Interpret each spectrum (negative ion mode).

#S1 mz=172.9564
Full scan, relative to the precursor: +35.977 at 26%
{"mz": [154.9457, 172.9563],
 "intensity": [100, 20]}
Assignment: Ion formula probably C7H3Cl2O-. May be an in-source fragment. Elutes at 3.0 min. Collision energy 30.

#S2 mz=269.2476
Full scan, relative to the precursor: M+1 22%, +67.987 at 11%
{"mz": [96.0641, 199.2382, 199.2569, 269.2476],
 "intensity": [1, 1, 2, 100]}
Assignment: Ion formula C17H33O2-; adduct and structure open. Elutes at 3.0 min. Collision energy 30.

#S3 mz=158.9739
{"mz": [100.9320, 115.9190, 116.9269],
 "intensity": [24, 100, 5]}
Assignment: Reads as inorganic or metal-containing ion. Elutes at 3.0 min. Collision energy 30.

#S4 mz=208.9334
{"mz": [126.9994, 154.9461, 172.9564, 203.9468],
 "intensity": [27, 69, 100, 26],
 "ann": ["", "", "C7H3Cl2O- loss of HCl", ""]}
Assignment: Ion formula probably C7H4Cl3O-. This scan alone may not settle the call. Elutes at 3.0 min. Collision energy 30.

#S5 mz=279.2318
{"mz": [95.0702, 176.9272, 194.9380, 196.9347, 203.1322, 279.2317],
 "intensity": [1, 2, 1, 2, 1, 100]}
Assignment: Ion formula probably C18H31O2-. Elutes at 3.0 min. Collision energy 30.

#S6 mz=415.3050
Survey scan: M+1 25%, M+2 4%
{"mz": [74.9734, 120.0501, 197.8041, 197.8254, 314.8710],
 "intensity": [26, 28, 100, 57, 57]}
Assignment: Ion formula probably C23H43O6-. Much of the strong signal is not assigned to this ion. Elutes at 3.0 min. Collision energy 30.

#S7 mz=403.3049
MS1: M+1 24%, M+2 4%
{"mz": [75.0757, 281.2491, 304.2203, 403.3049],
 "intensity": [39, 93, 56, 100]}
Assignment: Ion formula probably C22H43O6-. This scan alone may not settle the call. Elutes at 3.0 min. Collision energy 30.

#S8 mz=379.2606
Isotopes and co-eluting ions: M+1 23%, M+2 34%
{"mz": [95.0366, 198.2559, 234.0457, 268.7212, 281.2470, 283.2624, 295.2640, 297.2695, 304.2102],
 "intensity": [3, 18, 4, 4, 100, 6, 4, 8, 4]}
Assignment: Formula candidates: C20H40ClO4-, score 0.27. Elutes at 3.0 min. Collision energy 30.

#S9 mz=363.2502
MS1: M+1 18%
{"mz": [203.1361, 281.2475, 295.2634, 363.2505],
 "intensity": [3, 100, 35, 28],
 "ann": ["", "C18H33O2- loss of C2H3NaO2", "C19H35O2- loss of CHNaO2", "C20H36NaO4- (precursor)"]}
Assignment: Ion formula probably C20H36NaO4-. Another ion of the same compound would help confirm this. Elutes at 3.0 min. Collision energy 30.

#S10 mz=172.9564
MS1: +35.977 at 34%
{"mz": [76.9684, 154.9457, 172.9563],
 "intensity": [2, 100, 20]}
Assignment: Ion formula probably C7H3Cl2O-. May be an in-source fragment. Elutes at 3.0 min. Collision energy 30.

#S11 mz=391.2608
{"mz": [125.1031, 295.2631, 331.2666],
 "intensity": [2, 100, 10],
 "ann": ["", "C19H35O2- loss of C2H5ClO2", ""]}
Assignment: Ion formula probably C21H40ClO4-. The spectrum may be mixed. Elutes at 3.0 min. Collision energy 30.

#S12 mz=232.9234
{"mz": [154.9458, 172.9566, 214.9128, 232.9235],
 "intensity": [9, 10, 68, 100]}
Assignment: Reads as inorganic or metal-containing ion. Elutes at 3.0 min. Collision energy 30.

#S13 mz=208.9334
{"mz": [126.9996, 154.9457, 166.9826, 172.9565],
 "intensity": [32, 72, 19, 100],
 "ann": ["", "", "", "C7H3Cl2O- loss of HCl"]}
Assignment: Ion C7H4Cl3O-, likely [M-H]- of C7H5Cl3O; structure open. This scan alone may not settle the call. Elutes at 3.0 min. Collision energy 30.

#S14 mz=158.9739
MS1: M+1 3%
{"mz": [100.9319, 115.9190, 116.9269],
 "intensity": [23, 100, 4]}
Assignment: Reads as inorganic or metal-containing ion. Elutes at 3.0 min. Collision energy 30.

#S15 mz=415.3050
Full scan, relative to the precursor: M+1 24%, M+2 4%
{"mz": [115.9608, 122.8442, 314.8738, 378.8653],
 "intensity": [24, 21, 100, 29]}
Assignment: Ion formula probably C23H43O6-. Much of the strong signal is not assigned to this ion. Elutes at 3.0 min. Collision energy 30.

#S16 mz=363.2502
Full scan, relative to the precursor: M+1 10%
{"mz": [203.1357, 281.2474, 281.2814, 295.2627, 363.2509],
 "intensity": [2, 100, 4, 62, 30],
 "ann": ["", "C18H33O2- loss of C2H3NaO2", "", "C19H35O2- loss of CHNaO2", "C20H36NaO4- (precursor)"]}
Assignment: Ion formula probably C20H36NaO4-. Another ion of the same compound would help confirm this. Elutes at 3.0 min. Collision energy 30.

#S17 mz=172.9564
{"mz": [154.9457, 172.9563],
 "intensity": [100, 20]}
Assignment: Ion formula probably C7H3Cl2O-. May be an in-source fragment. Elutes at 3.0 min. Collision energy 30.

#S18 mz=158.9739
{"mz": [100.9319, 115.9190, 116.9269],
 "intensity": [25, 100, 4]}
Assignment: Reads as inorganic or metal-containing ion. Elutes at 3.0 min. Collision energy 30.

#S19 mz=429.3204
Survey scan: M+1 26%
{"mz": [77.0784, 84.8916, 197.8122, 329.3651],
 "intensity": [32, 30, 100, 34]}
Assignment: Ion formula probably C24H45O6-. Much of the strong signal is not assigned to this ion. Elutes at 3.1 min. Collision energy 30.

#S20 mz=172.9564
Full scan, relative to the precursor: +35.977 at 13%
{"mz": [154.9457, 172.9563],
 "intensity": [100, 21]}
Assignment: Ion formula probably C7H3Cl2O-. May be an in-source fragment. Elutes at 3.1 min. Collision energy 30.

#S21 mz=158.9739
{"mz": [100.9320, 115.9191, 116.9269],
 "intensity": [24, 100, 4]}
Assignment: Reads as inorganic or metal-containing ion. Elutes at 3.1 min. Collision energy 30.

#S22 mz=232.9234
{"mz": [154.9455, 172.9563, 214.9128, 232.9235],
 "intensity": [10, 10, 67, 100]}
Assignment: Reads as inorganic or metal-containing ion. Elutes at 3.1 min. Collision energy 30.

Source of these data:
Species: Homo sapiens
Acquired on: Thermo Q Exactive Plus Orbitrap
Study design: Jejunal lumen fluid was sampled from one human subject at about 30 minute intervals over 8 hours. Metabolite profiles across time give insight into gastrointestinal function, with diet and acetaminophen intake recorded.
Time: time point 8
Method: CSH, negative mode
Material: jejunum lumen supernatant
Run details: factor: Time point 8
Project: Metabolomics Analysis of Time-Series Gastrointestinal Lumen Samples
